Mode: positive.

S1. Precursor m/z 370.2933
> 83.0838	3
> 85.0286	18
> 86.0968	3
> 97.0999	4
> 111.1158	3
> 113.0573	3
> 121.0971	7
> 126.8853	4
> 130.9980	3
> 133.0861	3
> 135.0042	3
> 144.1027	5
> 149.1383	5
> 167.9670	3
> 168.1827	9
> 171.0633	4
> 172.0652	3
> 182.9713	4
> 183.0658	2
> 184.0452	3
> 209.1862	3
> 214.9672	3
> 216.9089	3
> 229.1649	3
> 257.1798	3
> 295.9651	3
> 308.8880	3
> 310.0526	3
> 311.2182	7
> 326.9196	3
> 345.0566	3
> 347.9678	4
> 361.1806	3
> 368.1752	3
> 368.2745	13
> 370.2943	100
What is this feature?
Ion formula probably C21H40NO4+. Retention 444 s.

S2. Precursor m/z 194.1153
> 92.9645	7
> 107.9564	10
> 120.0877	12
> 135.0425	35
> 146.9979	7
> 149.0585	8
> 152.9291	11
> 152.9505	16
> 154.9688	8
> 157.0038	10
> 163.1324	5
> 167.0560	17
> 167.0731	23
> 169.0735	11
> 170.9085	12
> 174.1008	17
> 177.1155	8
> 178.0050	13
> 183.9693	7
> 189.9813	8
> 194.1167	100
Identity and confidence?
Ion formula probably C11H16NO2+. A better scan would help confirm this. Much of the strong signal is not assigned to this ion. Retention 449 s.

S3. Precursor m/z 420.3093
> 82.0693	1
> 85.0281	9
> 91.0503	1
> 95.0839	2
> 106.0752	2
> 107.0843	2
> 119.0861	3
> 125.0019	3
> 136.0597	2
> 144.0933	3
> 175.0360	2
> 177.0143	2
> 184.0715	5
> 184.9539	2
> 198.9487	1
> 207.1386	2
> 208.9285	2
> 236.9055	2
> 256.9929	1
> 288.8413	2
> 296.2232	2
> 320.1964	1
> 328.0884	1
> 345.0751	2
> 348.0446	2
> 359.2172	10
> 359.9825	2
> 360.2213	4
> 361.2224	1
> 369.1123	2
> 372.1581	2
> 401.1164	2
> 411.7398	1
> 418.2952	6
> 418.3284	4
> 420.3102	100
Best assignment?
Small ions: 85.0281 C4H5O2+. Candidate ion formulas, none certain: C25H42NO4+ (35% of fragment height). Retention 466 s.

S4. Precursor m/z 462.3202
> 79.0528	1 "C6H7+"
> 85.0274	11 "C4H5O2+"
> 86.1024	1
> 93.0698	2 "C7H9+"
> 94.0729	1
> 95.0833	1
> 105.0711	1
> 107.0856	1 "C8H11+"
> 110.0987	1
> 119.0846	3 "C9H11+"
> 131.0852	3 "C10H11+"
> 133.0994	1 "C10H13+"
> 144.0999	5 "C7H14NO2+"
> 145.0493	2 "C6H9O4+"
> 147.0948	1
> 147.1130	1
> 157.1035	1
> 173.1345	1
> 186.0783	1
> 187.9828	1
> 189.1629	1 "C14H21+"
> 250.8818	1
> 259.1842	1
> 279.1557	1 "C16H23O4+"
> 286.1299	1
> 286.1994	1 "C15H28NO4+"
> 339.0095	1
> 392.2794	1 "C23H38NO4+"
> 415.1978	1
> 435.0178	1
> 438.0071	1
> 439.1809	1
> 452.2036	1
> 459.9246	1
> 460.2966	1
> 462.3215	100 "C27H44NO5+ (precursor)"
Identity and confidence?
Ion formula probably C27H44NO5+. (p = 0.86). Retention 449 s.

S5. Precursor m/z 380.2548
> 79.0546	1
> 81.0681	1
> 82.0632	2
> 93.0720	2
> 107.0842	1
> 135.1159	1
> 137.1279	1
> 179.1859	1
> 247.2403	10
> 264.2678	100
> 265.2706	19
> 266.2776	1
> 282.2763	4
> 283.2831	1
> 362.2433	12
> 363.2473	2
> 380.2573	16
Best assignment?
The ion is C18H39NO5P+. Retention 457 s.

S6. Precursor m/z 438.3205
> 81.0704	2 "C6H9+"
> 83.0851	1 "C6H11+"
> 85.0274	13 "C4H5O2+"
> 86.0292	1
> 91.0528	1 "C7H7+"
> 93.0693	1 "C7H9+"
> 95.0833	1
> 105.0697	1 "C8H9+"
> 107.0839	2 "C8H11+"
> 109.0996	1 "C8H13+"
> 119.0815	1
> 123.1161	1 "C9H15+"
> 133.0976	2
> 135.0806	1 "C9H11O+"
> 135.1160	2 "C10H15+"
> 137.1325	1 "C10H17+"
> 144.1036	1
> 145.0485	3 "C6H9O4+"
> 147.0812	1
> 151.1107	1 "C10H15O+"
> 155.0904	1
> 161.1320	1 "C12H17+"
> 163.1472	1 "C12H19+"
> 214.8609	1
> 217.1995	1
> 256.1691	1
> 262.9780	1
> 293.1631	1
> 300.0813	1
> 302.9457	1
> 305.0943	1
> 307.0996	1
> 380.0870	1
> 414.2497	1
> 436.3107	3
> 438.3203	100 "C25H44NO5+ (precursor)"
Best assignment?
Ion formula probably C25H44NO5+. Likely class: Fatty Acyls. (p = 0.86). Retention 449 s.

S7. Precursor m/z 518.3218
> 84.0787	2
> 84.9668	3
> 86.0928	3
> 92.0557	2
> 101.0415	2
> 120.0773	2
> 124.9967	6
> 146.9804	6
> 166.0597	2
> 173.0202	2
> 178.8180	3
> 184.0718	100 "C5H15NO4P+"
> 214.8025	2
> 216.9682	2
> 264.2722	4
> 270.9611	2
> 274.1090	2
> 311.2580	4 "C19H35O3+"
> 324.8715	2
> 336.2612	2
> 343.1653	2
> 348.2574	4
> 365.2613	2
> 376.2545	2
> 410.0165	2
> 411.0192	3
> 466.1507	2
> 474.1506	2
> 480.1016	2
> 487.0889	3
> 498.5018	3
> 501.3305	2
> 502.2544	2
> 502.3097	4
> 516.3087	23
> 518.3265	44 "C26H49NO7P+ (precursor)"
Which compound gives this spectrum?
C26H49NO7P+; most likely C26H48NO7P as [M+H]+. No structure assigned. Likely class: Glycerophospholipids. (p = 0.72). Retention 466 s.

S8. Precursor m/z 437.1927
> 84.0028	1
> 85.0270	3 "C4H5O2+"
> 93.0677	1
> 95.0840	1 "C7H11+"
> 119.0828	2
> 144.0972	1
> 145.0412	1
> 147.1189	1
> 228.9151	1
> 268.1060	1
> 301.1169	1 "C19H18NaO2+"
> 303.1208	1
> 304.1210	1
> 306.0739	1
> 353.2252	1
> 419.6919	1
> 435.2288	1
> 437.1924	100 "C24H30NaO6+ (precursor)"
Annotation?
Ion formula probably C24H30NaO6+. (p = 0.79). Retention 450 s.
Possible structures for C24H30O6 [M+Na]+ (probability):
- COc1c(O)cc2oc3cc(O)c(CCC(C)C)c(O)c3c(=O)c2c1CCC(C)C (0.25)
- COc1c(O)cc2oc3cc(O)cc(O)c3c(=O)c2c1CCC(C)CCCC(C)C (0.03)
- none of these (0.72)

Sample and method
Source: Mus musculus
Instrument: maXis
Preparation in this study: Tissue and fecal extracts in solvent, with extraction solvent blanks, pooled QC and dilution series; LC-MS on a maXis QTOF.
Project: CalTech murine model autism study
Tags: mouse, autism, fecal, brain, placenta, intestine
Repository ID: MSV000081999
